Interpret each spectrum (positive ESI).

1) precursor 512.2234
(70.0654, 421) [C4H8N+]
(81.0335, 396) [C5H5O+]
(86.0964, 555) [C5H12N+]
(96.0443, 173) [C5H6NO+]
(99.0551, 179) [C4H7N2O+]
(116.0705, 695) [C5H10NO2+]
(122.0598, 223) [C7H8NO+]
(129.1020, 225) [C6H13N2O+]
(130.0649, 185) [C9H8N+]
(136.0762, 185) [C8H10NO+]
(138.0549, 360) [C7H8NO2+]
(146.0600, 534) [C9H8NO+]
(156.0657, 233) [C7H10NO3+]
(157.0764, 188) [C10H9N2+]
(158.0600, 542) [C10H8NO+]
(164.1068, 330) [C10H14NO+]
(175.0865, 203) [C10H11N2O+]
(180.0766, 375) [C8H10N3O2+]
(188.0707, 999) [C11H10NO2+]
(188.0917, 424) [C8H14NO4+]
(196.1324, 164) [C11H18NO2+]
(205.0973, 250) [C11H13N2O2+]
(212.1276, 176) [C11H18NO3+]
(213.1228, 251) [C10H17N2O3+]
(230.1387, 772) [C11H20NO4+]
(237.0857, 175) [C11H13N2O4+]
(253.0970, 453) [C15H13N2O2+]
(284.1102, 216)
(285.1228, 718) [C16H17N2O3+]
(313.1194, 581)
(315.1337, 153) [C17H19N2O4+]
(332.1262, 163) [C18H20O6+•]
(333.1448, 377) [C17H21N2O5+]
(428.1869, 779)
(458.1974, 300)
(476.2050, 169) [C23H30N3O8+ (2 H2O lost)]
-> Best ion formula, uncertain: C23H34N3O10+. This spectrum alone may not be enough to confirm it. tR 0.7 min.
Chance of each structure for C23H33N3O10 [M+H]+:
  11% O=C(O)C(Cc1ccccc1)NC(=O)C1CCCN1C(=O)C(CO)NCC(=O)C(O)C(O)C(O)CO (in silico)
  89% not listed

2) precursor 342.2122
(70.0654, 133)
(72.0810, 43)
(84.0445, 22)
(84.0808, 72)
(86.0600, 70)
(86.0965, 946)
(87.0441, 248) [C4H7O2+]
(87.0998, 69)
(89.0597, 159) [C4H9O2+]
(103.0389, 176) [C4H7O3+]
(103.1229, 999)
(104.0706, 746)
(104.1261, 83)
(110.0715, 23)
(116.0707, 93)
(121.0647, 171) [C8H9O+]
(129.1021, 185)
(131.0701, 29)
(133.0608, 52)
(133.0859, 94)
(138.0914, 45)
(141.1022, 46)
(146.0598, 38)
(183.1488, 22)
(188.0706, 155)
(205.0972, 34)
(211.1077, 85)
(213.1232, 22)
(228.1702, 33)
(239.1500, 26)
(297.1547, 25)
(342.2078, 26)
-> Best ion formula, uncertain: C14H32NO8+. tR 0.7 min.

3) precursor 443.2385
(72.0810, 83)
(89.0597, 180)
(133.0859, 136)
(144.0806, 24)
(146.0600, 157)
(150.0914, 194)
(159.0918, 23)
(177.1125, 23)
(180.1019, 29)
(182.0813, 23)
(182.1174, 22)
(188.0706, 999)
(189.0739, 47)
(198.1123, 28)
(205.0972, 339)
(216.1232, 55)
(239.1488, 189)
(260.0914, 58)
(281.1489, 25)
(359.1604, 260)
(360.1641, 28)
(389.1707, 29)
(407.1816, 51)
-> Formula candidates: C21H35N2O8+, score 0.41. Small ions: 150.0914 C9H12NO+, 89.0597 C4H9O2+, 72.0810 C4H10N+. Often a marker: 89.0597 (polyethylene glycol unit); isomers are possible. tR 0.7 min.

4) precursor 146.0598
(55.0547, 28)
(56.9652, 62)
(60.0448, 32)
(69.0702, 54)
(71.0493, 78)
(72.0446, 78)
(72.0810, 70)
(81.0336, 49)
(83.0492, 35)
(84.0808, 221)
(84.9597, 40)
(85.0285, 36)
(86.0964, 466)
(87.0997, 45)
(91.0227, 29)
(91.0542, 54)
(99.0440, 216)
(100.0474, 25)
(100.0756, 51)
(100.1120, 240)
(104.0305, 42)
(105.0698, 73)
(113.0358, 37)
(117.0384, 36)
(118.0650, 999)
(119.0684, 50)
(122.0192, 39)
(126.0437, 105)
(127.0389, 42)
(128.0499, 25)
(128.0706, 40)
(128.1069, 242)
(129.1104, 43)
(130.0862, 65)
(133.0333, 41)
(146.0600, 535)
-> The ion is C9H8NO+. This scan alone may not settle the call. tR 0.7 min.

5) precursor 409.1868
(70.0654, 60) [C4H8N+]
(81.0336, 105) [C5H5O+]
(86.0965, 126) [C5H12N+]
(96.0444, 419) [C5H6NO+]
(97.0284, 45) [C5H5O2+]
(104.0528, 126)
(116.0706, 188) [C5H10NO2+]
(126.0550, 64) [C6H8NO2+]
(132.1018, 59) [C6H14NO2+]
(134.0600, 51) [C8H8NO+]
(144.0659, 74) [C6H10NO3+]
(146.0600, 206) [C9H8NO+]
(164.0706, 93) [C9H10NO2+]
(166.0729, 79)
(166.0870, 128) [C9H12NO2+]
(182.0645, 224)
(182.0819, 76) [C9H12NO3+]
(188.0706, 999) [C11H10NO2+ (*C(Cc1c[nH]c2ccccc12)C(=O)O)]
(189.0740, 63)
(200.0917, 67) [C9H14NO4+]
(201.1232, 47) [C9H17N2O3+]
(205.0972, 263) [C11H13N2O2+]
(210.1126, 74) [C11H16NO3+]
(212.0753, 101)
(212.0934, 70)
(230.0845, 61)
(247.1123, 87) [C18H15O+]
(247.1317, 44)
(248.0946, 156) [C16H12N2O+•]
(279.1334, 68) [C14H19N2O4+]
(307.1272, 51)
(325.1436, 523)
(326.1454, 41)
(355.1509, 60)
(373.1505, 321)
(391.1617, 81)
-> [2M+H]+ of C11H12N2O2, probably Tryptophan, NC(Cc1c[nH]c2ccccc12)C(=O)O. Likely class: Indoles and derivatives. Another ion of the same compound would help confirm this. tR 0.7 min.

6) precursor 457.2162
(70.0654, 85) [C4H8N+]
(72.0811, 41) [C4H10N+]
(81.0336, 33)
(84.0444, 32)
(84.0808, 62) [C5H10N+]
(86.0965, 266) [C5H12N+]
(89.0596, 25)
(96.0443, 29)
(97.0284, 27)
(103.0388, 26)
(103.1229, 37)
(116.0706, 324) [C5H10NO2+]
(118.0861, 24)
(120.0808, 35)
(133.0857, 24)
(144.0806, 27)
(146.0600, 178) [C9H8NO+]
(159.0917, 28)
(164.1070, 71) [C10H14NO+]
(166.0864, 31)
(183.1126, 60) [C9H15N2O2+]
(188.0705, 999) [C11H10NO2+]
(189.0738, 69)
(195.1125, 34)
(205.0972, 329) [C11H13N2O2+]
(206.1007, 24)
(208.0603, 33)
(211.1076, 28)
(219.1340, 25)
(229.1184, 59) [C10H17N2O4+]
(229.1544, 236) [C11H21N2O3+]
(230.1385, 42) [C11H20NO4+]
(254.1497, 47)
(260.0920, 33)
(373.1770, 106) [C20H25N2O5+ (CH8O4 lost)]
(421.2005, 34)
-> C21H33N2O9+; most likely C21H32N2O9 as [M+H]+. No structure assigned. This scan alone may not settle the call. tR 0.7 min.

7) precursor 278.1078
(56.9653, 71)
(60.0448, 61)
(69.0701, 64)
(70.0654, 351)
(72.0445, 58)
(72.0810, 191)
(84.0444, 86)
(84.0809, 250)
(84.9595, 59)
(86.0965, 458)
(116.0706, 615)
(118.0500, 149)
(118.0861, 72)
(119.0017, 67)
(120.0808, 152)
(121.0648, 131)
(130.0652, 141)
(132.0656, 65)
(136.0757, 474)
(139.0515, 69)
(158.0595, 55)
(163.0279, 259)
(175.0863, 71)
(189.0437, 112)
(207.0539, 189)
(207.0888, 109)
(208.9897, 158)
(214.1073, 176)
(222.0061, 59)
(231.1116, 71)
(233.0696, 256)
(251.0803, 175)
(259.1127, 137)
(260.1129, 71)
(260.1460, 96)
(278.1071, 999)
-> Small ions: 132.0656 C5H10NO3+, 118.0500 C4H8NO3+, 72.0810 C4H10N+, 72.0445 C3H6NO+, 70.0654 C4H8N+, 69.0701 C5H9+, 60.0448 C2H6NO+. Often a marker: 70.0654 (proline immonium); isomers are possible. tR 0.7 min.

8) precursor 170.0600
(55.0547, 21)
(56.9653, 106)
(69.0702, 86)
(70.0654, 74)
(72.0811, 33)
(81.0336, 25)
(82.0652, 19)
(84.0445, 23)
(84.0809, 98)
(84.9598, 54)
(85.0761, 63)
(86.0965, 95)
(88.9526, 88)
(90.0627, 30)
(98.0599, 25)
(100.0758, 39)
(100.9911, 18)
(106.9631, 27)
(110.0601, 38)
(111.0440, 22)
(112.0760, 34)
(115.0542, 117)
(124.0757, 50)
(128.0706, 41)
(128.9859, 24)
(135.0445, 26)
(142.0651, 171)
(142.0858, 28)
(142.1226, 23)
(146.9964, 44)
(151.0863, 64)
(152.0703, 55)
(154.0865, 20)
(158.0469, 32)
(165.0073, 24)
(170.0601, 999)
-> Best ion formula, uncertain: C11H8NO+. This scan alone may not settle the call. tR 0.8 min.

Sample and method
Organism or sample type: Homo sapiens
Mass spectrometer: Q Exactive
Study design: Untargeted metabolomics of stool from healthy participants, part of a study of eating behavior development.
Sample: material: stool; method: C18 RP-UHPLC, Q Exactive, positive mode; clinical group: healthy; extract: ethanol-water (9:1)
Data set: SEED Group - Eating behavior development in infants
